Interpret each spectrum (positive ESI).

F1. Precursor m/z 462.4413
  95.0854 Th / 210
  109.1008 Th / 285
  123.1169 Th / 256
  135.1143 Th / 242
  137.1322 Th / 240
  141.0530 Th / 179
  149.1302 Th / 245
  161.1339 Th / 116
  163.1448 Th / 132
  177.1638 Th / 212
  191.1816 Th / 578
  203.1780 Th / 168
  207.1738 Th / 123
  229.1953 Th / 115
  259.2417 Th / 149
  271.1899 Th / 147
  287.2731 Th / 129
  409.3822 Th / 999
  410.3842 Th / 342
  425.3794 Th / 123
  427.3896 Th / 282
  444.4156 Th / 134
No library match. Formula: undetermined. It comes off at 12.4 min.

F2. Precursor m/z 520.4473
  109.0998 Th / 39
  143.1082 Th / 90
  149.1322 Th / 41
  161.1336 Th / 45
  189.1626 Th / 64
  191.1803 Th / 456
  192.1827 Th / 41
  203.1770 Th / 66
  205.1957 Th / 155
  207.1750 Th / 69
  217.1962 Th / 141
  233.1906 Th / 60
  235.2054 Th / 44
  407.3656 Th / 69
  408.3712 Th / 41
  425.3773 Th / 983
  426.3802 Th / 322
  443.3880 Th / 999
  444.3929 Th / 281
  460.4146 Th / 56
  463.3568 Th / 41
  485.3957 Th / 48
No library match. Candidate ion formulas, none certain: C31H58N3O3+, score 0.33. Fragments with one fitting formula: 143.1082 C8H15O2+. It comes off at 12.4 min.

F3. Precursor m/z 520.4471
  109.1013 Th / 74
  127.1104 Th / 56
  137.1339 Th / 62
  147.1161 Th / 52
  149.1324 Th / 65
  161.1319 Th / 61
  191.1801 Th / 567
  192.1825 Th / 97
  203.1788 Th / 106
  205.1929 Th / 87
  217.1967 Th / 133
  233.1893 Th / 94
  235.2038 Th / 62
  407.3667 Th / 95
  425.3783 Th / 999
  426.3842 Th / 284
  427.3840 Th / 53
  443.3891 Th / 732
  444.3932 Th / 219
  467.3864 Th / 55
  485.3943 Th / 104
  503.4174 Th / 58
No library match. Candidate ion formulas, none certain: C31H58N3O3+, score 0.75. Top candidate: [M+H]+ of C31H57N3O3. Fragments with one fitting formula: 137.1339 C10H17+. It comes off at 12.4 min.

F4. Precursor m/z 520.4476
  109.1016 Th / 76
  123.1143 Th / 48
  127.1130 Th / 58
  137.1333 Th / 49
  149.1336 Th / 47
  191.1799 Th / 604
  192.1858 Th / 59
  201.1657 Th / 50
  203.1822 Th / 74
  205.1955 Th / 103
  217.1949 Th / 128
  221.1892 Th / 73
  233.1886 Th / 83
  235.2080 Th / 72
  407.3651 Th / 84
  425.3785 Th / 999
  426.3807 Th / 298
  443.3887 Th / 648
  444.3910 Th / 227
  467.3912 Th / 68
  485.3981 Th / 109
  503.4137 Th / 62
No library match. Candidate ion formulas, none certain: C29H63NO4P+, score 0.61; C31H58N3O3+, score 0.31. Top candidate: [M+H]+ of C29H62NO4P. Fragments with one fitting formula: 109.1016 C8H13+. It comes off at 12.4 min.

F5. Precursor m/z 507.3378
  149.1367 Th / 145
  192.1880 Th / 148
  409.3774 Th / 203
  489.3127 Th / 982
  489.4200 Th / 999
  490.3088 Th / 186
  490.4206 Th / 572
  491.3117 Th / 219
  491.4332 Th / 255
Tentative composition C31H48NaO4+. Another ion of the same compound would help confirm this. It comes off at 12.3 min.

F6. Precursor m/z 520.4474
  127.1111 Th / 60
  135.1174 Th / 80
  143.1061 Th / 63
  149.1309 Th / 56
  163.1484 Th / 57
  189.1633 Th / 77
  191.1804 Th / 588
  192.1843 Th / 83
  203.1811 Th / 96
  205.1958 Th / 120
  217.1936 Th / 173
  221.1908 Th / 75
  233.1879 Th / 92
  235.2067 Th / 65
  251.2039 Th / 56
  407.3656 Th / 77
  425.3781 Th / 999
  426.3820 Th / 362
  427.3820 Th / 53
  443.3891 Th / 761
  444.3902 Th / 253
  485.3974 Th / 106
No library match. Candidate ion formulas, none certain: C31H58N3O3+, score 0.35. Fragments with one fitting formula: 163.1484 C12H19+, 135.1174 C10H15+. It comes off at 12.4 min.

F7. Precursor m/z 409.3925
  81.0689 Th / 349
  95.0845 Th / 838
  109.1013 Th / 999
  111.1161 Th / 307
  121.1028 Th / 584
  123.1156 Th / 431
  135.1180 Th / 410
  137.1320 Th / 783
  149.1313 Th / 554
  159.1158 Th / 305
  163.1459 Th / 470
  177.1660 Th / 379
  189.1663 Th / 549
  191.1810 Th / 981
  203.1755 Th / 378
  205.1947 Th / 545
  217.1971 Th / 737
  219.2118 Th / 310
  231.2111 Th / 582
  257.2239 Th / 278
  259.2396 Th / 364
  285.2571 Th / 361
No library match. Formula: undetermined. Fragments with one fitting formula: 135.1180 C10H15+, 121.1028 C9H13+, 111.1161 C8H15+. It comes off at 12.3 min.

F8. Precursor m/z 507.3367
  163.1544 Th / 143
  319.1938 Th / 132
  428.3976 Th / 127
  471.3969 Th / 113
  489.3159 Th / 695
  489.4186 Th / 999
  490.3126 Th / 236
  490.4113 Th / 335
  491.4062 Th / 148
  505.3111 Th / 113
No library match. Formula: undetermined. Losses from the precursor: NH3 to 490.3126. Fragments with one fitting formula: 163.1544 C6H19N4O+. It comes off at 12.4 min.

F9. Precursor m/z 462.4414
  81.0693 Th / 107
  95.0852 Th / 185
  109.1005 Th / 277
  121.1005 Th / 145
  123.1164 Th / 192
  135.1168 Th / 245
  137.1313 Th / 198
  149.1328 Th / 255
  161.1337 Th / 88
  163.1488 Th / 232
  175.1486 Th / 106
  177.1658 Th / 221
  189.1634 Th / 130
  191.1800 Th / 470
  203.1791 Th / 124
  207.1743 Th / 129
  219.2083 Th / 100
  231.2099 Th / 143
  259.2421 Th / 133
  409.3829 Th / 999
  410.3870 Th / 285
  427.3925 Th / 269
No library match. Formula: undetermined. Fragments with one fitting formula: 163.1488 C12H19+, 149.1328 C11H17+. It comes off at 12.4 min.

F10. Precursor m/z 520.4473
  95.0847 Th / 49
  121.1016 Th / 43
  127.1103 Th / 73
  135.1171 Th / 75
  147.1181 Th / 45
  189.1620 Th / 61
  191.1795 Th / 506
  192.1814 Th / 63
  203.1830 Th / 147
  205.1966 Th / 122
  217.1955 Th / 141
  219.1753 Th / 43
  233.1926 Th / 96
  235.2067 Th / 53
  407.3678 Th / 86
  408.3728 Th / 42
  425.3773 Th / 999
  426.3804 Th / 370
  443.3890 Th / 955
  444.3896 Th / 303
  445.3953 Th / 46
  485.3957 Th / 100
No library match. Candidate ion formulas, none certain: C31H58N3O3+, score 0.26. Fragments with one fitting formula: 135.1171 C10H15+. It comes off at 12.4 min.

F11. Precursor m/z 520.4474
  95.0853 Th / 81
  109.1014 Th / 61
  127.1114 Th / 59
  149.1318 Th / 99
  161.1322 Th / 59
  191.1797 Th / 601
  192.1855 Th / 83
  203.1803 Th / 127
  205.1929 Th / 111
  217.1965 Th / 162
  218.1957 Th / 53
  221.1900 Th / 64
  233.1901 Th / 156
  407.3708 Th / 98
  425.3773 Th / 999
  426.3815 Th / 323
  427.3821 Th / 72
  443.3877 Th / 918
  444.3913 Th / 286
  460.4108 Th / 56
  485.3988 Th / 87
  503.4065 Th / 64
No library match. Candidate ion formulas, none certain: C29H63NO4P+, score 0.52; C31H58N3O3+, score 0.32. Top candidate: [M+H]+ of C29H62NO4P. It comes off at 12.4 min.

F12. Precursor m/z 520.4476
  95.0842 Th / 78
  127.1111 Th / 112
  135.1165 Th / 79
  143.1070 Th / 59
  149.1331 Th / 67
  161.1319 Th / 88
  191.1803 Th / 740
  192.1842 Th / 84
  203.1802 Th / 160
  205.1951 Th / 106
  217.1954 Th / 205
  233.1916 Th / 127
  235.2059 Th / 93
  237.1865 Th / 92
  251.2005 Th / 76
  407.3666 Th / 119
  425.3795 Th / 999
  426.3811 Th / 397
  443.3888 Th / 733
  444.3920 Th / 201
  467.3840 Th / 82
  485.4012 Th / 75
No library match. Candidate ion formulas, none certain: C29H63NO4P+, score 0.58; C31H58N3O3+, score 0.35. Top candidate: [M+H]+ of C29H62NO4P. Fragments with one fitting formula: 149.1331 C11H17+. It comes off at 12.4 min.

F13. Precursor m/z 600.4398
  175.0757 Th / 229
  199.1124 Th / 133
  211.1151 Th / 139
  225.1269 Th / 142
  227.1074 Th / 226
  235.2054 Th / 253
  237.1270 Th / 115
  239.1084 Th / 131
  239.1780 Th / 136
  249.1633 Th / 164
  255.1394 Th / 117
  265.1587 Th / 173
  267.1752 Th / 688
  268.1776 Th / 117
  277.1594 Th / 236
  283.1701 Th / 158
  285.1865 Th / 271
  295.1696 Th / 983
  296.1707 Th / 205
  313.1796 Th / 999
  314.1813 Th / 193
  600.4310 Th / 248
Tentative composition C40H58NO3+. Another ion of the same compound would help confirm this. (p = 0.54). It comes off at 12.5 min.

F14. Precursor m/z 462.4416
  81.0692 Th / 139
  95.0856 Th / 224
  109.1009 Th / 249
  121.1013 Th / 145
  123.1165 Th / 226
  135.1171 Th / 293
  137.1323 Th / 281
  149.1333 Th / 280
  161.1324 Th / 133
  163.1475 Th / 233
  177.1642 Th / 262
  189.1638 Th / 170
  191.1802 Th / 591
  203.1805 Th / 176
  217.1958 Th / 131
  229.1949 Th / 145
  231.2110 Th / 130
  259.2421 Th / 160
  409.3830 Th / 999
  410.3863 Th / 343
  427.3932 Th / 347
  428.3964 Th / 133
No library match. Formula: undetermined. Fragments with one fitting formula: 149.1333 C11H17+, 135.1171 C10H15+. It comes off at 12.3 min.

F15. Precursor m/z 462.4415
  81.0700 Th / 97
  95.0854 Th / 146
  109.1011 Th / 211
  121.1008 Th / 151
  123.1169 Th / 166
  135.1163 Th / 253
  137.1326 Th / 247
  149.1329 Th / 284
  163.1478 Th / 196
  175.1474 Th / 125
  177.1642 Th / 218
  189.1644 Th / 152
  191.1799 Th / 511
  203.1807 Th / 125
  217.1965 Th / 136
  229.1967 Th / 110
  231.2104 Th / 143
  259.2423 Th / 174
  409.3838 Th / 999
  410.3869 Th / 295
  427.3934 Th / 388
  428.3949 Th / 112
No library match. Formula: undetermined. Fragments with one fitting formula: 149.1329 C11H17+. It comes off at 12.3 min.

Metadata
Species: Euphorbia horrida
Mass spectrometer: Maxis II q-TOF
Preparation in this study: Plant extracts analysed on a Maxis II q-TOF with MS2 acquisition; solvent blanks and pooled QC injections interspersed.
Sample metadata: material: stem
Dataset: Various plant parts
